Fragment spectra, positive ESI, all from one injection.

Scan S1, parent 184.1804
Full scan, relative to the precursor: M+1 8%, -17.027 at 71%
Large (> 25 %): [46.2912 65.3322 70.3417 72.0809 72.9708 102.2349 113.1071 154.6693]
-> C10H22N3+; most likely C10H21N3 as [M+H]+. No structure assigned. Some main peaks are unassigned, so the spectrum may be mixed. Observed at 7.8 min. Energy setting: 50.

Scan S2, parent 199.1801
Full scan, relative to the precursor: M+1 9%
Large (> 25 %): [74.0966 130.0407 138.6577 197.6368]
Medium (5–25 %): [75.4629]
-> Composition C11H23N2O+; not identified further. A better scan would help confirm this. Some main peaks are unassigned, so the spectrum may be mixed. Observed at 7.9 min. Energy setting: 50.

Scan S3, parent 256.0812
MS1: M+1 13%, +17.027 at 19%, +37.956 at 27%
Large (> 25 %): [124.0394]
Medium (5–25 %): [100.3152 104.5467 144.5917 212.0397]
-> [M+H]+ of C11H13NO6, probably ribosylnicotinic acid, O=C([O-])c1ccc[n+](C2OC(CO)C(O)C2O)c1. A better scan would help confirm this. Confidence 0.72. Observed at 7.9 min. Energy setting: 50.
Peak assignments: 124.0394: C6H6NO2+ (*[n+]1cccc(C(=O)[O-])c1)
Chance of each structure for C11H13NO6 [M+H]+: 0.72 ribosylnicotinic acid, O=C([O-])c1ccc[n+](C2OC(CO)C(O)C2O)c1 | 0.03 O=C([O-])c1ccc[n+](C2OCC(O)C(O)C2O)c1 | 0.25 none of these

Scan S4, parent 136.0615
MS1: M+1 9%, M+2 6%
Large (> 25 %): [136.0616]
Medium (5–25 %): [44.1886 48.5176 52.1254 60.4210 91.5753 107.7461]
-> Composition C5H6N5+; not identified further. A better scan would help confirm this. Observed at 7.9 min. Energy setting: 50.

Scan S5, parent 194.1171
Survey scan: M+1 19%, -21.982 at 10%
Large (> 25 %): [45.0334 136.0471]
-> Composition C11H16NO2+; not identified further. Confidence 0.98. Observed at 7.9 min. Energy setting: 50.
Peak assignments: 45.0334: C2H5O+ (C9H11NO lost)

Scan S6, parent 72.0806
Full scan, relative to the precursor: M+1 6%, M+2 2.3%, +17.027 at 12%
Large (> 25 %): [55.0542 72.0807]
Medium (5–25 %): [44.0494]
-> C4H10N+; most likely C4H9N as [M+H]+. No structure assigned. Confidence 0.88. Observed at 7.9 min. Energy setting: 50.
Peak assignments: 44.0494: C2H6N+ (C2H4 lost) | 55.0542: C4H7+ (NH3 lost) | 72.0807: precursor
Chance of each structure: 0.22 Pyrrolidine, C1CCNC1 as [M+H]+ | 0.03 1-aminobutan-2-ol, CCC(O)CN as [M+H-H2O]+ | 0.75 none of these

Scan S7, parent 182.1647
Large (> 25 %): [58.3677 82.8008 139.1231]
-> Composition C10H20N3+; not identified further. A better scan would help confirm this. Confidence 0.98. The spectrum may be mixed. Observed at 7.9 min. Energy setting: 50.
Peak assignments: 139.1231: C8H15N2+ (C2H5N lost)

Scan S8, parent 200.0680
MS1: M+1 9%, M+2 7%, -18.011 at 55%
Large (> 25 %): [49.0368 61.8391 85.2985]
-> Composition C7H15KNO3+; not identified further. This ion alone may not settle the call. Some main peaks are unassigned, so the spectrum may be mixed. Observed at 7.8 min. Energy setting: 50.

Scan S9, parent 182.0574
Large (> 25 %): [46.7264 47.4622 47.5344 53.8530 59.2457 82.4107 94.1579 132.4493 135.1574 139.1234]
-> Composition C7H13KNO2+; not identified further. This ion alone may not settle the call. Some main peaks are unassigned, so the spectrum may be mixed. The spectrum may be mixed. Observed at 7.9 min. Energy setting: 50.

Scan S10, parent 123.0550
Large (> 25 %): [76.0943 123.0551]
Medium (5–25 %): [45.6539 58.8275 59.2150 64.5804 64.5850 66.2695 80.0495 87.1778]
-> Composition C6H7N2O+; not identified further. A better scan would help confirm this. The spectrum may be mixed. Observed at 7.8 min. Energy setting: 50.

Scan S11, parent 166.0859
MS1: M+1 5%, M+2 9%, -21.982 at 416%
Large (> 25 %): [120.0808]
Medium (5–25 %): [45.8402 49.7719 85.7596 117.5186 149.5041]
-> C9H12NO2+; most likely C9H11NO2 as [M+H]+. No structure assigned. A better scan would help confirm this. Confidence 0.81. Observed at 7.9 min. Energy setting: 50.
Peak assignments: 120.0808: C8H10N+ (CH2O2 lost)
Chance of each structure for C9H11NO2 [M+H]+: 0.13 Phenylalanine, NC(Cc1ccccc1)C(=O)O | 0.87 none of these

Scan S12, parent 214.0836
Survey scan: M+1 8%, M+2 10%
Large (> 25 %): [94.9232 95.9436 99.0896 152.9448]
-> Composition C8H17KNO3+; not identified further. This ion alone may not settle the call. Some main peaks are unassigned, so the spectrum may be mixed. Observed at 7.9 min. Energy setting: 50.

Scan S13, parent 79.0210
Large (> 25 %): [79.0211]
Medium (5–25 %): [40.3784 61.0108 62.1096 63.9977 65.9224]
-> C2H7OS+; most likely C2H6OS as [M+H]+. No structure assigned. Confidence 0.83. Observed at 7.9 min. Energy setting: 50.
Peak assignments: 61.0108: C2H5S+ (H2O lost) | 79.0211: precursor
Chance of each structure for C2H6OS [M+H]+: 0.37 Dimethyl sulfoxide, C[S+](C)[O-] | 0.10 1-sulfanylethanol, CC(O)S | 0.06 2-Mercaptoethanol, OCCS | 0.47 none of these

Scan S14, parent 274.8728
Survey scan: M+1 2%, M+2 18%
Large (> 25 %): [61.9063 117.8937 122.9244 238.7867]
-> Likely inorganic or metal-containing ion. Confidence 0.65. Observed at 7.9 min. Energy setting: 50.

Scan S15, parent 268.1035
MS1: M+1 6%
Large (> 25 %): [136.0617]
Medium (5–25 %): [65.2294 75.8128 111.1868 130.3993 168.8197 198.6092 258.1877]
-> Composition C10H14N5O4+; not identified further. Confidence 0.94. Observed at 7.9 min. Energy setting: 50.
Peak assignments: 136.0617: C5H6N5+ (C5H8O4 lost)
Chance of each structure for C10H13N5O4 [M+H]+: 0.15 2-(hydroxymethyl)-5-(2-imino-1H-purin-9-yl)oxolane-3,4-diol, N=c1nc2c(c[nH]1)ncn2C1OC(CO)C(O)C1O | 0.05 Adenosine, Nc1ncnc2c1ncn2C1OC(CO)C(O)C1O | 0.04 2-(6-aminopurin-9-yl)oxane-3,4,5-triol, Nc1ncnc2c1ncn2C1OCC(O)C(O)C1O | 0.76 none of these

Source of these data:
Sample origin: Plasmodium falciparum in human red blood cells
MS platform: Thermo Orbitrap Exploris 240
Run details: material: red blood cells; health: infected; time: 8 h; strain: PfD7-GFP; dose: 41 µM; chromatography: HILIC; Atlantis Premier BEH Z-HILIC (100 x 2.1mm, 1.7um)
Project: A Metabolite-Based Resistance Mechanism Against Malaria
